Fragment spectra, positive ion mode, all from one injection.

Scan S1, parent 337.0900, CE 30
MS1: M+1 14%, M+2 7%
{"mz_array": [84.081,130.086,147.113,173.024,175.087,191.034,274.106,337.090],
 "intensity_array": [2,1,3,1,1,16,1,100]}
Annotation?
Fragments with one fitting formula: 147.113 C6H15N2O2+, 84.081 C5H10N+. No confident formula. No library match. It comes off at 469 s.

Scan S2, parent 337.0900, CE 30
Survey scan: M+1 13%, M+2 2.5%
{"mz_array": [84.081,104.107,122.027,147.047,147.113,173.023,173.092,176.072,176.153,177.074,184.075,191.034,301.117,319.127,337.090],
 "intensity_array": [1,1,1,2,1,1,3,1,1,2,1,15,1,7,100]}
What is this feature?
The ion is C11H22KO9+. This ion alone may not settle the call. It comes off at 464 s.

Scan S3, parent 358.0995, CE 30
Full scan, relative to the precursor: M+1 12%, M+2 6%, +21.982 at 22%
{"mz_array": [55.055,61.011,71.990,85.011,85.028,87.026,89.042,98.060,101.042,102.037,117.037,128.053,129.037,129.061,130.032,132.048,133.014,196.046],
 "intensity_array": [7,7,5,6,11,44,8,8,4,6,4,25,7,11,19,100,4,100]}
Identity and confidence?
[M+H]+ of C12H23NO7S2; a weak lead is CS(=O)CCCCC(=NO)SC1OC(CO)C(O)C(O)C1O or something close to it. Estimated probability 0.54. It comes off at 461 s.
Annotated peaks: 55.055 = C4H7+; 61.011 = C2H5S+; 71.990 = C2H2NS+; 85.011 = C4H5S+; 85.028 = C4H5O2+; 87.026 = C4H7S+; 89.042 = C4H9S+; 98.060 = C5H8NO+; 101.042 = C5H9S+; 102.037 = C4H8NS+; 117.037 = C5H9OS+; 128.053 = C6H10NS+; 129.037 = C6H9OS+; 130.032 = C5H8NOS+; 132.048 = C5H10NOS+; 196.046 = C6H14NO2S2+
Candidates for C12H23NO7S2 [M+H]+, with the chance of each: CS(=O)CCCCC(=NO)SC1OC(CO)C(O)C(O)C1O, p=40%; something else, p=60%

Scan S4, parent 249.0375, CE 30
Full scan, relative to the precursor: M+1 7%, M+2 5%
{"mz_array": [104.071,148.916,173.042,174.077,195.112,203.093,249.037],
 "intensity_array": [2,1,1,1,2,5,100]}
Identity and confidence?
The ion is C7H14KO7+. This ion alone may not settle the call. It comes off at 463 s.

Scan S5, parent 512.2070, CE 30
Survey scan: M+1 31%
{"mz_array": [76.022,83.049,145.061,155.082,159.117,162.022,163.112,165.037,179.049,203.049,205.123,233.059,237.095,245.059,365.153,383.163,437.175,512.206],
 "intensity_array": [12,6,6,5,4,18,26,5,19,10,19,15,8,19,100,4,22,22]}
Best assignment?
C23H34N3O8S+; most likely C23H33N3O8S as [M+H]+. No structure assigned. Estimated probability 0.77. It comes off at 465 s.
Annotated peaks: 76.022 = C2H6NS+; 83.049 = C5H7O+; 145.061 = C5H9N2O3+; 155.082 = C7H11N2O2+; 159.117 = C12H15+; 162.022 = C5H8NO3S+; 163.112 = C11H15O+; 165.037 = C9H9OS+; 205.123 = C13H17O2+; 237.095 = C13H17O2S+; 365.153 = C18H25N2O4S+; 383.163 = C18H27N2O5S+; 437.175 = C21H29N2O6S+ loss of C2H5NO2; 512.206 = C23H34N3O8S+ precursor
Candidates for C23H33N3O8S [M+H]+, with the chance of each: CCCC(SCC(NC(=O)CCC(N)C(=O)O)C(=O)NCC(=O)O)C1(C)OC(=O)C2=C1CCC=C2, p=15%; CC(C)(C)c1ccc(C(CC(=O)O)SCC(NC(=O)CCC(N)C(=O)O)C(=O)NCC(=O)O)cc1 (in silico), p=5%; something else, p=80%

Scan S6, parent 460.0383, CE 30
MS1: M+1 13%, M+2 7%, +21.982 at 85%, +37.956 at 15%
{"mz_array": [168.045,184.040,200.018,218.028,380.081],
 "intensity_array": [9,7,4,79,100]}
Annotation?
Likely Glucoraphanin, C[S+]([O-])CCCCC(=NOS(=O)(=O)O)SC1OC(CO)C(O)C(O)C1O (C12H23NO10S3, [M+Na]+). Estimated probability 0.82. It comes off at 461 s.
Annotated peaks: 380.081 = C12H23NNaO7S2+ loss of SO3
Candidates for C12H23NO10S3 [M+Na]+, with the chance of each: Glucoraphanin, C[S+]([O-])CCCCC(=NOS(=O)(=O)O)SC1OC(CO)C(O)C(O)C1O, p=82%; something else, p=18%

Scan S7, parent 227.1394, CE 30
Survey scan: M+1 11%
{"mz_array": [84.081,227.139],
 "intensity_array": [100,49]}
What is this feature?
C11H19N2O3+; most likely C11H18N2O3 as [M+H]+. No structure assigned. Class: Carboxylic acids and derivatives. This scan alone may not settle the call. Estimated probability 0.92. It comes off at 463 s.
Annotated peaks: 84.081 = C5H10N+; 227.139 = C11H19N2O3+ precursor
Candidates for C11H18N2O3 [M+H]+, with the chance of each: 1-(2-pyrrolidin-1-ylacetyl)pyrrolidine-2-carboxylic acid, O=C(O)C1CCCN1C(=O)CN1CCCC1, p=7%; 1-(piperidine-2-carbonyl)pyrrolidine-2-carboxylic acid, O=C(O)C1CCCN1C(=O)C1CCCCN1, p=4%; CN1CCCC1C(=O)N1CCCC1C(=O)O (in silico), p=3%; something else, p=86%

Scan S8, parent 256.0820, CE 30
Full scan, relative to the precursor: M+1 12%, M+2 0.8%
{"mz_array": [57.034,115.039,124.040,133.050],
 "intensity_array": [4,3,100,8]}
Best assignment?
Likely ribosylnicotinic acid, O=C([O-])c1ccc[n+](C2OC(CO)C(O)C2O)c1 (C11H14NO6, [M]+). Estimated probability 0.83. It comes off at 462 s.
Annotated peaks: 124.040 = C6H6NO2+; 133.050 = C5H9O4+
Candidates for C11H13NO6 [M]+, with the chance of each: ribosylnicotinic acid, O=C([O-])c1ccc[n+](C2OC(CO)C(O)C2O)c1, p=83%; something else, p=17%

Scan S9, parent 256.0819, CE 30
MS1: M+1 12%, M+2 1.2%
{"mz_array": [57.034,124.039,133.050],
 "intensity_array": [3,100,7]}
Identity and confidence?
Likely ribosylnicotinic acid, O=C([O-])c1ccc[n+](C2OC(CO)C(O)C2O)c1 (C11H14NO6, [M]+). Estimated probability 0.83. It comes off at 470 s.
Annotated peaks: 124.039 = C6H6NO2+; 133.050 = C5H9O4+
Candidates for C11H13NO6 [M]+, with the chance of each: ribosylnicotinic acid, O=C([O-])c1ccc[n+](C2OC(CO)C(O)C2O)c1, p=83%; something else, p=17%

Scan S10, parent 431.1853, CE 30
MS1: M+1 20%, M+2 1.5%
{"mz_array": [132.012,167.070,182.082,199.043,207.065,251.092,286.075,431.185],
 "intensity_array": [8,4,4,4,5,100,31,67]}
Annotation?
Formula candidates: C19H31N2O7S+ 0.42. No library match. It comes off at 471 s.

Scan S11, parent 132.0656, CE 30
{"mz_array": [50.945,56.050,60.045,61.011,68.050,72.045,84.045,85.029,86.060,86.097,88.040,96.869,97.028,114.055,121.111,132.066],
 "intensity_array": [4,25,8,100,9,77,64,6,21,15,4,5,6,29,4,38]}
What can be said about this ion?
The ion is C5H10NO3+. Estimated probability 1.00. The spectrum may be mixed. It comes off at 470 s.
Annotated peaks: 56.050 = C3H6N+ loss of C2H4O3; 60.045 = C2H6NO+ loss of C3H4O2; 68.050 = C4H6N+ loss of CH2O2 + H2O; 72.045 = C3H6NO+ loss of C2H4O2; 84.045 = C4H6NO+ loss of CH4O2; 85.029 = C4H5O2+ loss of CH5NO; 86.060 = C4H8NO+ loss of CH2O2; 88.040 = C3H6NO2+ loss of C2H4O; 97.028 = C5H5O2+ loss of H2O + NH3; 114.055 = C5H8NO2+ loss of H2O; 132.066 = C5H10NO3+ precursor
Candidates for C5H11NO4 [M+H-H2O]+, with the chance of each: 3-amino-5-(hydroxymethyl)oxolane-2,4-diol, NC1C(O)OC(CO)C1O, p=24%; 3-amino-2,4,5-trihydroxypentanal, NC(C(O)C=O)C(O)CO, p=12%; 2-amino-3,4,5-trihydroxypentanal, NC(C=O)C(O)C(O)CO, p=5%; 4-amino-4-deoxy-arabinopyranose, NC1COC(O)C(O)C1O, p=5%; 5-(aminomethyl)oxolane-2,3,4-triol, NCC1OC(O)C(O)C1O, p=3%; something else, p=51%

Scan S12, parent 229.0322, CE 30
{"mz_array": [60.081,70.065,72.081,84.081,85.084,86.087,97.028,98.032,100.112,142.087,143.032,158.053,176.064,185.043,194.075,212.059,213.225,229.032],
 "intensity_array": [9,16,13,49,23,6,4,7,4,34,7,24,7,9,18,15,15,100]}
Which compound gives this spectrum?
Losses from the precursor: CO2 to 185.043, C3H2O3 to 143.032. Fragments with one fitting formula: 97.028 C5H5O2+. No confident formula. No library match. It comes off at 462 s.

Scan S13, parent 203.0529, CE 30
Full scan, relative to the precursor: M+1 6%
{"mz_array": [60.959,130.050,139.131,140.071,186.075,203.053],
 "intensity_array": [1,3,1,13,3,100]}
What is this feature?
Tentative composition C6H12NaO6+. This scan alone may not settle the call. It comes off at 460 s.

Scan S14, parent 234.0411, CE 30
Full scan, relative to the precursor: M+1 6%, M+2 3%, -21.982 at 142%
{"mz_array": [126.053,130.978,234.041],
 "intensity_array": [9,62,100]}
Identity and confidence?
Tentative composition C6H13NNaO5S+. Estimated probability 0.65. It comes off at 460 s.
Annotated peaks: 126.053 = C4H9NNaO2+; 130.978 = C2H4NaO3S+; 234.041 = C6H13NNaO5S+ precursor
Candidates for C6H13NO5S [M+Na]+, with the chance of each: C[N+](C)(CCS(=O)(=O)O)CC(=O)[O-] (in silico), p=15%; something else, p=85%

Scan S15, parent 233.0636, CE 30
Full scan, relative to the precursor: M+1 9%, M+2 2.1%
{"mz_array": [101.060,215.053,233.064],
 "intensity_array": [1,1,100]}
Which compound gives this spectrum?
The ion is C7H14NaO7+. This scan alone may not settle the call. Estimated probability 0.96. It comes off at 460 s.
Annotated peaks: 101.060 = C5H9O2+; 215.053 = C7H12NaO6+ loss of H2O; 233.064 = C7H14NaO7+ precursor

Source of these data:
Sample origin: Arabidopsis thaliana
Acquired on: Thermo Q Exactive HF hybrid Orbitrap
Sample: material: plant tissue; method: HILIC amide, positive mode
Data set: Arabidopsis Nit1 knockout metabolomics
